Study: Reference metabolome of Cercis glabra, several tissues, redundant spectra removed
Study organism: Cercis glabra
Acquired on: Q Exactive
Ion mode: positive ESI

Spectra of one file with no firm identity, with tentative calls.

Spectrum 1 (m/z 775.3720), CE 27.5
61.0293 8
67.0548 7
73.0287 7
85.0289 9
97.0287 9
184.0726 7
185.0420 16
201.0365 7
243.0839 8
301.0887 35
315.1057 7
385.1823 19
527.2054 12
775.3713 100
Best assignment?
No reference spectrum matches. No formula scored well. Small ions: 97.0287 C5H5O2+, 85.0289 C4H5O2+, 73.0287 C3H5O2+, 67.0548 C5H7+.

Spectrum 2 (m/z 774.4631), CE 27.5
55.0551 40 C4H7+
67.0549 81 C5H7+
79.0548 77 C6H7+
81.0340 80 C5H5O+
81.0704 100 C6H9+
91.0546 82 C7H7+
93.0703 69 C7H9+
95.0495 42 C6H7O+
105.0702 59 C8H9+
107.0858 42 C8H11+
119.0855 40 C9H11+
211.1325 40 C12H19O3+
285.1689 46 C15H25O5+
479.2994 55 C27H43O7+
What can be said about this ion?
Ion C39H68NO14+, likely [M+NH4]+ of C39H64O14; structure open. (p = 0.81)

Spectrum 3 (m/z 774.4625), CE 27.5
55.0550 26 C4H7+
67.0549 45 C5H7+
79.0547 44 C6H7+
81.0340 47 C5H5O+
81.0704 100 C6H9+
91.0546 44 C7H7+
93.0702 33 C7H9+
95.0495 28 C6H7O+
95.0859 27 C7H11+
105.0701 41 C8H9+
119.0856 34 C9H11+
285.1689 30 C15H25O5+
559.3621 43
577.3724 46 C33H53O8+
Identity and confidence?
Ion C39H68NO14+, likely [M+NH4]+ of C39H64O14; structure open. (p = 0.79)

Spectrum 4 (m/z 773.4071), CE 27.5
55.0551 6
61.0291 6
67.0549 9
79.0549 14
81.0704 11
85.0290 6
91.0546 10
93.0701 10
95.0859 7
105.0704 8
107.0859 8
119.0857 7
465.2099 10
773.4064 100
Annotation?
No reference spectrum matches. No formula scored well. Small ions: 119.0857 C9H11+, 107.0859 C8H11+, 105.0704 C8H9+, 95.0859 C7H11+, 93.0701 C7H9+, 91.0546 C7H7+, 85.0290 C4H5O2+, 81.0704 C6H9+, 79.0549 C6H7+, 67.0549 C5H7+, 61.0291 C2H5O2+. Commonly read as 91.0546 (benzyl or tropylium), though other structures fit.

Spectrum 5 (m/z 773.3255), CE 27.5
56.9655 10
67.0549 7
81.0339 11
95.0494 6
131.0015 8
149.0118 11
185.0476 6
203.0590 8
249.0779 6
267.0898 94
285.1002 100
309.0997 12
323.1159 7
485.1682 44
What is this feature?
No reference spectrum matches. No formula scored well. Small ions: 95.0494 C6H7O+, 81.0339 C5H5O+, 67.0549 C5H7+.

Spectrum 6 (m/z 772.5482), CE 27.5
60.0815 9 C3H10N+
71.0735 5
86.0969 48 C5H12N+
98.9844 4
104.1072 2
124.9998 34 C2H6O4P+
184.0730 100 C5H15NO4P+
754.5367 9 C42H77NO8P+
Annotation?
Probably PC 34:3;O, C42H78NO9P, as [M+H]+. (p = 0.86)

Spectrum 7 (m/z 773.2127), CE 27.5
57.0342 2
71.0497 10 C4H7O+
85.0289 16 C4H5O2+
97.0287 2
129.0545 2
137.0232 3
153.0179 3
165.0179 2
229.0490 4 C13H9O4+
257.0436 3
303.0492 100 C15H11O7+
Identity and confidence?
Ion C33H41O21+, likely [M+H]+ of C33H40O21; structure open. Likely class: Flavonoids. (p = 0.97).
Possible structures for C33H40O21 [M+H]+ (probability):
  CC1OC(OC2C(Oc3c(-c4ccc(O)c(O)c4)oc4cc(OC5OC(CO)C(O)C(O)C5O)cc(O)c4c3=O)OC(CO)C(O)C2O)C(O)C(O)C1O (0.08)
  CC1OC(OCC2OC(Oc3c(-c4ccc(O)cc4)oc4cc(O)c(OC5OC(CO)C(O)C(O)C5O)c(O)c4c3=O)C(O)C(O)C2O)C(O)C(O)C1O (0.04)
  CC1OC(OCC2OC(Oc3cc(O)c4c(=O)c(OC5OC(CO)C(O)C(O)C5O)c(-c5ccc(O)c(O)c5)oc4c3)C(O)C(O)C2O)C(O)C(O)C1O (0.03)
  other (0.85)

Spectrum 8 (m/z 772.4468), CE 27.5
55.0550 18 C4H7+
67.0549 23 C5H7+
79.0547 40 C6H7+
81.0340 20 C5H5O+
81.0704 100 C6H9+
91.0546 30 C7H7+
93.0703 20 C7H9+
95.0495 18 C6H7O+
105.0701 20 C8H9+
109.0650 46 C7H9O+
119.0856 28 C9H11+
291.1946 45 C18H27O3+
557.3462 22
575.3569 25 C33H51O8+
Best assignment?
Ion C39H66NO14+, likely [M+NH4]+ of C39H62O14; structure open. (p = 0.79)

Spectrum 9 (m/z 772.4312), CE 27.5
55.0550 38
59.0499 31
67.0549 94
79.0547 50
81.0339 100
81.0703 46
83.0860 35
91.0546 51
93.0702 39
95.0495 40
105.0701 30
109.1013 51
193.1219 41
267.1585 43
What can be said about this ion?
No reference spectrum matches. No formula scored well. Small ions: 109.1013 C8H13+, 105.0701 C8H9+, 95.0495 C6H7O+, 93.0702 C7H9+, 91.0546 C7H7+, 83.0860 C6H11+, 81.0703 C6H9+, 81.0339 C5H5O+, 79.0547 C6H7+, 67.0549 C5H7+, 59.0499 C3H7O+. Commonly read as 91.0546 (benzyl or tropylium), though other structures fit.

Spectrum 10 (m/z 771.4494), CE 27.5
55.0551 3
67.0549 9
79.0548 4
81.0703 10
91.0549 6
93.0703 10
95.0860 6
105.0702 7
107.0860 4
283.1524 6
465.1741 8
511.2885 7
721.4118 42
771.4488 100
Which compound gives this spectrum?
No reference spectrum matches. No formula scored well. Small ions: 107.0860 C8H11+, 105.0702 C8H9+, 95.0860 C7H11+, 93.0703 C7H9+, 91.0549 C7H7+, 81.0703 C6H9+, 79.0548 C6H7+, 67.0549 C5H7+.

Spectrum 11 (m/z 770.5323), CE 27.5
60.0815 10 C3H10N+
71.0736 6
86.0969 57 C5H12N+
98.9843 5 H4O4P+
104.1072 5 C5H14NO+
124.9997 37 C2H6O4P+
184.0730 100 C5H15NO4P+
770.5308 13 C42H77NO9P+ (precursor)
What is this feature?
A weak lead: PC 34:4;O, C42H76NO9P, [M+H]+. (p = 0.69)

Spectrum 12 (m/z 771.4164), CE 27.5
55.0550 44 C4H7+
67.0549 66 C5H7+
79.0548 48 C6H7+
81.0340 100 C5H5O+
81.0704 63 C6H9+
83.0496 35 C5H7O+
83.0861 38 C6H11+
91.0546 56 C7H7+
93.0704 36 C7H9+
95.0495 42 C6H7O+
105.0700 35 C8H9+
107.0859 32 C8H11+
119.0856 36 C9H11+
193.1221 31 C12H17O2+
Best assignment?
Tentative composition C39H63O15+. (p = 0.57)

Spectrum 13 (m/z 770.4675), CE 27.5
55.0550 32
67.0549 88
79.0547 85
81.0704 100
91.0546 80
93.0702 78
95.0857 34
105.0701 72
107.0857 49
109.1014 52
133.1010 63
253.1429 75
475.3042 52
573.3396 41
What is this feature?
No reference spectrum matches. No formula scored well. Small ions: 133.1010 C10H13+, 109.1014 C8H13+, 107.0857 C8H11+, 105.0701 C8H9+, 95.0857 C7H11+, 93.0702 C7H9+, 91.0546 C7H7+, 81.0704 C6H9+, 79.0547 C6H7+, 67.0549 C5H7+. Commonly read as 91.0546 (benzyl or tropylium), though other structures fit.

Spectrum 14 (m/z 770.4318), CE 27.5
55.0550 44 C4H7+
67.0549 81 C5H7+
79.0547 67 C6H7+
81.0704 100 C6H9+
91.0546 84 C7H7+
93.0702 73 C7H9+
105.0701 77 C8H9+
107.0857 63 C8H11+
109.1014 72 C8H13+
133.1010 83 C10H13+
253.1430 90 C14H21O4+
283.1534 55 C15H23O5+
479.2639 40 C26H39O8+
573.3408 70 C33H49O8+
What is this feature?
Ion C39H64NO14+, likely [M+NH4]+ of C39H60O14; structure open. (p = 0.77)

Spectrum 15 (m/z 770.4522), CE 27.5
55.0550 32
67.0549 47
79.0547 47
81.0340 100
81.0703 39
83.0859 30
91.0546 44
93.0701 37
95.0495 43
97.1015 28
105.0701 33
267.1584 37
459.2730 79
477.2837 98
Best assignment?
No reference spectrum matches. No formula scored well. Small ions: 105.0701 C8H9+, 97.1015 C7H13+, 95.0495 C6H7O+, 93.0701 C7H9+, 91.0546 C7H7+, 83.0859 C6H11+, 81.0703 C6H9+, 81.0340 C5H5O+, 79.0547 C6H7+, 67.0549 C5H7+. Commonly read as 91.0546 (benzyl or tropylium), though other structures fit.

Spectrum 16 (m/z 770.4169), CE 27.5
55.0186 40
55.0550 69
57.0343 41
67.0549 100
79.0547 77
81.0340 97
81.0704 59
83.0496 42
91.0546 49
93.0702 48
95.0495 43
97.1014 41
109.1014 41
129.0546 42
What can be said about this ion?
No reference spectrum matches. No formula scored well. Small ions: 129.0546 C6H9O3+, 109.1014 C8H13+, 97.1014 C7H13+, 95.0495 C6H7O+, 93.0702 C7H9+, 91.0546 C7H7+, 83.0496 C5H7O+, 81.0704 C6H9+, 81.0340 C5H5O+, 79.0547 C6H7+, 67.0549 C5H7+, 57.0343 C3H5O+. Commonly read as 91.0546 (benzyl or tropylium), though other structures fit.

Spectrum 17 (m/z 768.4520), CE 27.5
55.0550 33 C4H7+
67.0549 88 C5H7+
79.0547 90 C6H7+
81.0704 79 C6H9+
91.0546 100 C7H7+
93.0703 79 C7H9+
95.0859 44 C7H11+
105.0701 69 C8H9+
107.0859 45 C8H11+
109.1013 51 C8H13+
119.0856 37 C9H11+
133.1011 58 C10H13+
253.1428 53 C14H21O4+
571.3630 99 C34H51O7+
What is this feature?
Ion C40H66NO13+, likely [M+NH4]+ of C40H62O13; structure open. (p = 0.77)

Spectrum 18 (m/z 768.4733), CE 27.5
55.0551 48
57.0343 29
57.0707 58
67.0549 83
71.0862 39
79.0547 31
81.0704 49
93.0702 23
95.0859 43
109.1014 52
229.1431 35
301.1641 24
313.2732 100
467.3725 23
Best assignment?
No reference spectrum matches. No formula scored well. Small ions: 109.1014 C8H13+, 95.0859 C7H11+, 93.0702 C7H9+, 81.0704 C6H9+, 79.0547 C6H7+, 71.0862 C5H11+, 67.0549 C5H7+, 57.0707 C4H9+, 57.0343 C3H5O+.

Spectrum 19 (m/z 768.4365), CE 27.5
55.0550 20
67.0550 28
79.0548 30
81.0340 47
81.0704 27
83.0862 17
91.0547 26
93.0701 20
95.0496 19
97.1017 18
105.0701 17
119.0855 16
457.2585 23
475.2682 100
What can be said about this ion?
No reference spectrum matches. No formula scored well. Small ions: 119.0855 C9H11+, 105.0701 C8H9+, 97.1017 C7H13+, 95.0496 C6H7O+, 93.0701 C7H9+, 91.0547 C7H7+, 83.0862 C6H11+, 81.0704 C6H9+, 81.0340 C5H5O+, 79.0548 C6H7+, 67.0550 C5H7+, 55.0550 C4H7+. Commonly read as 91.0547 (benzyl or tropylium), though other structures fit.

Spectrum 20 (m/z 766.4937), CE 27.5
57.0343 23 C3H5O+
57.0707 44 C4H9+
71.0861 32 C5H11+
81.0340 100 C5H5O+
81.0704 26 C6H9+
83.0860 29 C6H11+
85.1017 22 C6H13+
91.0546 19 C7H7+
95.0495 25 C6H7O+
95.0859 26 C7H11+
193.1221 33 C12H17O2+
267.1586 98 C15H23O4+
313.2732 100 C19H37O3+
505.3880 81
Annotation?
Tentative composition C38H72NO14+. (p = 0.68)

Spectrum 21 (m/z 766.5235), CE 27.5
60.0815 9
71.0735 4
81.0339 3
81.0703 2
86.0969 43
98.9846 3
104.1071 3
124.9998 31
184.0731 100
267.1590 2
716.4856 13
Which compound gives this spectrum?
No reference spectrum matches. No formula scored well. Small ions: 86.0969 C5H12N+, 60.0815 C3H10N+.

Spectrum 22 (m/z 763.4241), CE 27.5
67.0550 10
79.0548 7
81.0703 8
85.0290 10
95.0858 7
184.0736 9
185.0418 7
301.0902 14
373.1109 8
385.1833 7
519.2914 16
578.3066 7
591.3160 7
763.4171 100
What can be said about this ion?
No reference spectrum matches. No formula scored well. Small ions: 95.0858 C7H11+, 85.0290 C4H5O2+, 81.0703 C6H9+, 79.0548 C6H7+, 67.0550 C5H7+.

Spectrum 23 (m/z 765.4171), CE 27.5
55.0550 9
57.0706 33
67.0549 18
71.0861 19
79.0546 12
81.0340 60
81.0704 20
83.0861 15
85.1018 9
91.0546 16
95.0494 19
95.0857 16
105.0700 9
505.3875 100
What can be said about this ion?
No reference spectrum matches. No formula scored well. Small ions: 105.0700 C8H9+, 95.0857 C7H11+, 95.0494 C6H7O+, 91.0546 C7H7+, 85.1018 C6H13+, 83.0861 C6H11+, 81.0704 C6H9+, 81.0340 C5H5O+, 79.0546 C6H7+, 71.0861 C5H11+, 67.0549 C5H7+, 57.0706 C4H9+. Commonly read as 91.0546 (benzyl or tropylium), though other structures fit.

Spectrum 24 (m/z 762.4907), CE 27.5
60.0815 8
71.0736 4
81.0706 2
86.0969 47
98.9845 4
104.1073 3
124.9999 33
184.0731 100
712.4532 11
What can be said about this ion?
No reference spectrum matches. No formula scored well. Small ions: 86.0969 C5H12N+, 60.0815 C3H10N+.

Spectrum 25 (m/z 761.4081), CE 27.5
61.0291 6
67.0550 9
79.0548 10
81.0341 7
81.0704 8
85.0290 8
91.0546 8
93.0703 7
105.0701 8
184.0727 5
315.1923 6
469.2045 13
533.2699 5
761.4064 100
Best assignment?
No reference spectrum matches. No formula scored well. Small ions: 105.0701 C8H9+, 93.0703 C7H9+, 91.0546 C7H7+, 85.0290 C4H5O2+, 81.0704 C6H9+, 81.0341 C5H5O+, 79.0548 C6H7+, 67.0550 C5H7+, 61.0291 C2H5O2+. Commonly read as 91.0546 (benzyl or tropylium), though other structures fit.

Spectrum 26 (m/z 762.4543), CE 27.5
60.0815 10 C3H10N+
67.0549 4
71.0735 6
81.0706 3
86.0969 51 C5H12N+
93.0700 3
98.9845 4 H4O4P+
104.1072 5 C5H14NO+
105.0700 3
124.9997 38 C2H6O4P+
184.0730 100 C5H15NO4P+
762.4528 16 C38H69NO12P+ (precursor)
Annotation?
Tentative composition C38H69NO12P+. Likely class: Glycerophospholipids. (p = 0.83)

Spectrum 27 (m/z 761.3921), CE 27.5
61.0291 7 C2H5O2+
67.0549 4 C5H7+
73.0290 5 C3H5O2+
79.0548 5 C6H7+
81.0340 8 C5H5O+
81.0703 6 C6H9+
85.0289 6 C4H5O2+
91.0546 6 C7H7+
93.0704 6 C7H9+
97.0287 5 C5H5O2+
149.0961 5 C10H13O+
283.1508 9 C13H24NaO5+
501.2296 38 C22H38NaO11+
761.3914 100 C35H62NaO16+ (precursor)
Identity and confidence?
Ion C35H62NaO16+, likely [M+Na]+ of C35H62O16; structure open. (p = 0.75)

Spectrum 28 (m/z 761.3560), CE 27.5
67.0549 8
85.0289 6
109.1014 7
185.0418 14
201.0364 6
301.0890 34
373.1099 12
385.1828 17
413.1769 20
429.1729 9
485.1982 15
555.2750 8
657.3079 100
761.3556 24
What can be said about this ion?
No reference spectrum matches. No formula scored well. Small ions: 109.1014 C8H13+, 85.0289 C4H5O2+, 67.0549 C5H7+.

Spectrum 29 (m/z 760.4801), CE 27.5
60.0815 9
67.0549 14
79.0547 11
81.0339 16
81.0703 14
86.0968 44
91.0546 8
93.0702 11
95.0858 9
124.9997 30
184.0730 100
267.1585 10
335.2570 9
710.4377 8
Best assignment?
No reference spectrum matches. No formula scored well. Small ions: 95.0858 C7H11+, 93.0702 C7H9+, 91.0546 C7H7+, 86.0968 C5H12N+, 81.0703 C6H9+, 81.0339 C5H5O+, 79.0547 C6H7+, 67.0549 C5H7+, 60.0815 C3H10N+.
